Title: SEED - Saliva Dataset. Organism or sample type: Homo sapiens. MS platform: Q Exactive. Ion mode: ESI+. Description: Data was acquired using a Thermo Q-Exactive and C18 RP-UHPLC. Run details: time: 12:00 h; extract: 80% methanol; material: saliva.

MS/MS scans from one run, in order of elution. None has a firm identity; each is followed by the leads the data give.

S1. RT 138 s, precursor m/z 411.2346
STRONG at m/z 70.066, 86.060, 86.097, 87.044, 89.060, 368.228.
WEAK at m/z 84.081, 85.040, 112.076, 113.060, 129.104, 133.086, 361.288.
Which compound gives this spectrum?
Precursor loses HNCO to 368.228. Ranked ion formulas (unconfirmed): C17H35N2O9+ (92% of fragment height). Assuming C17H35N2O9+: fragment formulas: 368.228 C16H34NO8+, 133.086 C6H13O3+, 113.060 C6H9O2+, 112.076 C6H10NO+, 89.060 C4H9O2+, 87.044 C4H7O2+, 86.097 C5H12N+, 86.060 C4H8NO+, 85.040 C3H5N2O+, 84.081 C5H10N+, 70.066 C4H8N+.

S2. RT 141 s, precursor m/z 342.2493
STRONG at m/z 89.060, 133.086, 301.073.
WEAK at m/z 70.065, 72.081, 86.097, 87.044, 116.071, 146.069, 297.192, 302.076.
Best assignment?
Best ion formula, uncertain: C15H36NO7+. This scan alone may not settle the call. (p = 0.77).
Annotated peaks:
- 87.044 = C4H7O2+
- 89.060 = C4H9O2+
- 133.086 = C6H13O3+
- 297.192 = C13H29O7+

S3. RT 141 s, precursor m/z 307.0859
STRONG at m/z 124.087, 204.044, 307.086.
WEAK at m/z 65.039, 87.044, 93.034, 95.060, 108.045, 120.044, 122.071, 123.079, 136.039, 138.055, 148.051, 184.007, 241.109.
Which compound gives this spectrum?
Likely Cc1cc(C)nc(NS(=O)(=O)c2ccc(NC=O)cc2)n1 (C13H14N4O3S, [M+H]+). (p = 0.73).
Annotated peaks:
- 65.039 = C5H5+
- 87.044 = C4H7O2+
- 93.034 = C6H5O+
- 95.060 = C5H7N2+
- 108.045 = C6H6NO+
- 120.044 = C7H6NO+ from *c1ccc(NC=O)cc1
- 122.071 = C6H8N3+ from *Nc1nc(C)cc(C)n1
- 123.079 = C6H9N3+•
- 124.087 = C6H10N3+ from *Nc1nc(C)cc(C)n1
- 136.039 = C7H6NO2+
- 138.055 = C7H8NO2+
- 148.051 = C7H6N3O+
- 184.007 = C7H6NO3S+ from *S(=O)(=O)c1ccc(NC=O)cc1
- 204.044 = C6H10N3O3S+
- 241.109 = C13H13N4O+
- 307.086 = C13H15N4O3S+ precursor
Candidates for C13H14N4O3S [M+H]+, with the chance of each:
- Cc1cc(C)nc(NS(=O)(=O)c2ccc(NC=O)cc2)n1 0.73
- other 0.27

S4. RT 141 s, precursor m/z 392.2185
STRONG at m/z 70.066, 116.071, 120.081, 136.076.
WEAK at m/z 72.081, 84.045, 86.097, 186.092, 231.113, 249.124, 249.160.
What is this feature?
[M+H]+ of C20H29N3O5; a weak lead is Tyr-Ile-Pro, CCC(C)C(NC(=O)C(N)Cc1ccc(O)cc1)C(=O)N1CCCC1C(=O)O or something close to it. (p = 0.51).
Annotated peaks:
- 70.066 = C4H8N+
- 72.081 = C4H10N+
- 84.045 = C4H6NO+
- 86.097 = C5H12N+
- 116.071 = C5H10NO2+
- 120.081 = C8H10N+
- 136.076 = C8H10NO+
- 186.092 = C12H12NO+
- 231.113 = C13H15N2O2+
- 249.124 = C13H17N2O3+
- 249.160 = C14H21N2O2+

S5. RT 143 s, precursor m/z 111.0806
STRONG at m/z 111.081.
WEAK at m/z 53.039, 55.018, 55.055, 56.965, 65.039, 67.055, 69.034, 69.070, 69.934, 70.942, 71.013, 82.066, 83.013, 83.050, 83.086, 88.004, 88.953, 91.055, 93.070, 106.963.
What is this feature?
Ion C7H11O+, likely [M+H]+ of C7H10O; structure open. (p = 0.74).
Annotated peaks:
- 53.039 = C4H5+
- 55.018 = C3H3O+
- 55.055 = C4H7+
- 65.039 = C5H5+
- 67.055 = C5H7+
- 69.034 = C4H5O+
- 69.070 = C5H9+
- 83.050 = C5H7O+
- 83.086 = C6H11+
- 93.070 = C7H9+
- 111.081 = C7H11O+ precursor
Candidates, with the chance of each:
- 2-heptenoic acid, CCCCC=CC(=O)O as [M+H-H2O]+ 0.08
- cyclohexylidenemethanone, O=C=C1CCCCC1 as [M+H]+ 0.05
- hepta-1,6-dien-3-one, C=CCCC(=O)C=C as [M+H]+ 0.05
- hepta-2,4-dienal, CCC=CC=CC=O as [M+H]+ 0.04
- other 0.78

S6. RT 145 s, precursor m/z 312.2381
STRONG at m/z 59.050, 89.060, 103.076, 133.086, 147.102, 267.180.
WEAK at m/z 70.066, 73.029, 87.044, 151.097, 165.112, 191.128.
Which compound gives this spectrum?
Ion C14H34NO6+, likely [M+NH4]+ of C14H30O6; structure open. This scan alone may not settle the call. (p = 0.77).
Annotated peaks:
- 59.050 = C3H7O+
- 73.029 = C3H5O2+
- 87.044 = C4H7O2+
- 89.060 = C4H9O2+
- 103.076 = C5H11O2+
- 133.086 = C6H13O3+
- 147.102 = C7H15O3+
- 151.097 = C6H15O4+
- 165.112 = C7H17O4+
- 267.180 = C12H27O6+

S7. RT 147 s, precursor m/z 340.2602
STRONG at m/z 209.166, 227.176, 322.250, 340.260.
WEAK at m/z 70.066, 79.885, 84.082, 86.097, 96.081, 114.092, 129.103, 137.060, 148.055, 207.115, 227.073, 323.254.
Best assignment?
Likely O=C1CCCCCNC(=O)CCCCCNC(=O)CCCCCN1 (C18H33N3O3, [M+H]+). (p = 0.73).
Annotated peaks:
- 70.066 = C4H8N+
- 84.082 = C5H10N+
- 86.097 = C5H12N+
- 96.081 = C6H10N+
- 114.092 = C6H12NO+
- 129.103 = C6H13N2O+
- 137.060 = C8H9O2+
- 209.166 = C12H21N2O+
- 227.176 = C12H23N2O2+
- 322.250 = C18H32N3O2+
- 340.260 = C18H34N3O3+ precursor
Candidates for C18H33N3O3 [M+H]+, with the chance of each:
- O=C1CCCCCNC(=O)CCCCCNC(=O)CCCCCN1 0.73
- other 0.27

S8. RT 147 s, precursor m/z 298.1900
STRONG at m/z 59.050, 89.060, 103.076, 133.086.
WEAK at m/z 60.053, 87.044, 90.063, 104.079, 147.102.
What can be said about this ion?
Low-mass fragments fit 147.102 C7H15O3+, 133.086 C6H13O3+, 103.076 C5H11O2+, 89.060 C4H9O2+, 87.044 C4H7O2+, 59.050 C3H7O+. Commonly read as 133.086 (polyethylene glycol unit), 89.060 (polyethylene glycol unit), though other structures fit.

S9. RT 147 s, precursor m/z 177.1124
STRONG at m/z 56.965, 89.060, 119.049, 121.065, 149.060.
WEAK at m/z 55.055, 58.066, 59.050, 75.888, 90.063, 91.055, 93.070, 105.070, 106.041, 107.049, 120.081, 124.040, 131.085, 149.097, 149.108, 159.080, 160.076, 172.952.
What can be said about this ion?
The ion at 89.060 would be the monomer if this is a proton-bound dimer. Low-mass fragments fit 149.108 C9H13N2+, 120.081 C8H10N+, 89.060 C4H9O2+, 59.050 C3H7O+, 58.066 C3H8N+, 55.055 C4H7+. Commonly read as 89.060 (polyethylene glycol unit), though other structures fit.

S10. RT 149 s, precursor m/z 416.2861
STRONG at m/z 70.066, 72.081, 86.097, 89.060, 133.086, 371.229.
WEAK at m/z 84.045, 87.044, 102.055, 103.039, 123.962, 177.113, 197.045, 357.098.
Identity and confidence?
Best ion formula, uncertain: C18H42NO9+. Likely class: Organooxygen compounds. (p = 0.84).
Annotated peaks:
- 87.044 = C4H7O2+
- 89.060 = C4H9O2+
- 103.039 = C4H7O3+
- 133.086 = C6H13O3+
- 177.113 = C8H17O4+
- 371.229 = C16H35O9+

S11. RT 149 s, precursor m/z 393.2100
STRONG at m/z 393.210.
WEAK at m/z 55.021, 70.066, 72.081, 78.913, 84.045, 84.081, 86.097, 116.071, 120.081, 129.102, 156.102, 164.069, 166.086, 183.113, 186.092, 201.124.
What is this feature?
Ranked ion formulas (unconfirmed): C14H29N6O7+ (93% of fragment height). If right, neutral C14H28N6O7, [M+H]+. Assuming C14H29N6O7+: peaks explained: 201.124 C9H17N2O3+, 183.113 C9H15N2O2+, 166.086 C9H12NO2+, 156.102 C8H14NO2+, 129.102 C6H13N2O+, 120.081 C8H10N+, 116.071 C5H10NO2+, 86.097 C5H12N+, 84.081 C5H10N+, 84.045 C4H6NO+, 72.081 C4H10N+, 70.066 C4H8N+.

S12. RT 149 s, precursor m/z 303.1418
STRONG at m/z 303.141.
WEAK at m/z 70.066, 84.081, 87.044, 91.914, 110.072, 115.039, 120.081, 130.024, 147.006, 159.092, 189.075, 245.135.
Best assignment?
Low-mass fragments fit 159.092 C10H11N2+, 120.081 C8H10N+, 110.072 C5H8N3+, 87.044 C4H7O2+, 84.081 C5H10N+, 70.066 C4H8N+. Commonly read as 159.092 (tryptophan immonium), 120.081 (phenylalanine immonium), 110.072 (histidine immonium), though other structures fit. Ranked ion formulas (unconfirmed): C10H19N6O5+ (94% of fragment height).

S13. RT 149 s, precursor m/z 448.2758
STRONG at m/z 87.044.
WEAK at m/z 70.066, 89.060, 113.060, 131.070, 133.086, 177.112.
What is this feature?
Best ion formula, uncertain: C18H42NO11+. (p = 0.66).
Annotated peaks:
- 87.044 = C4H7O2+
- 89.060 = C4H9O2+
- 113.060 = C6H9O2+
- 131.070 = C6H11O3+
- 133.086 = C6H13O3+
- 177.112 = C8H17O4+

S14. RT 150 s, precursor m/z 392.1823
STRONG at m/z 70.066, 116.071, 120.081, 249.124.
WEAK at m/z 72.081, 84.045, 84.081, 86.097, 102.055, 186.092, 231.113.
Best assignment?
Likely Glu-Phe-Pro, NC(CCC(=O)O)C(=O)NC(Cc1ccccc1)C(=O)N1CCCC1C(=O)O or a close isomer (C19H25N3O6, [M+H]+). Likely class: Carboxylic acids and derivatives. (p = 0.74).
Annotated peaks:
- 70.066 = C4H8N+
- 72.081 = C4H10N+
- 84.045 = C4H6NO+
- 84.081 = C5H10N+
- 86.097 = C5H12N+
- 102.055 = C4H8NO2+
- 116.071 = C5H10NO2+
- 120.081 = C8H10N+
- 186.092 = C12H12NO+
- 231.113 = C13H15N2O2+
- 249.124 = C13H17N2O3+
Candidates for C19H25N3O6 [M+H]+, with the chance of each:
- Glu-Phe-Pro, NC(CCC(=O)O)C(=O)NC(Cc1ccccc1)C(=O)N1CCCC1C(=O)O 0.74
- other 0.26

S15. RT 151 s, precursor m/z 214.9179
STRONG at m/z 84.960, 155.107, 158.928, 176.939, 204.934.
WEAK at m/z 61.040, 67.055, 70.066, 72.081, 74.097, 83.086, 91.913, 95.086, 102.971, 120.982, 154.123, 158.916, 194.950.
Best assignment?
Reads as inorganic or metal-containing ion. (p = 0.80)

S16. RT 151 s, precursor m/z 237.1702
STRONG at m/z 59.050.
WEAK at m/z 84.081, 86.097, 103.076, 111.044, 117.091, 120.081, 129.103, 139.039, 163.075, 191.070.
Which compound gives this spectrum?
Low-mass fragments fit 129.103 C6H13N2O+, 120.081 C8H10N+, 103.076 C5H11O2+, 86.097 C5H12N+, 59.050 C3H7O+. Commonly read as 120.081 (phenylalanine immonium), though other structures fit.
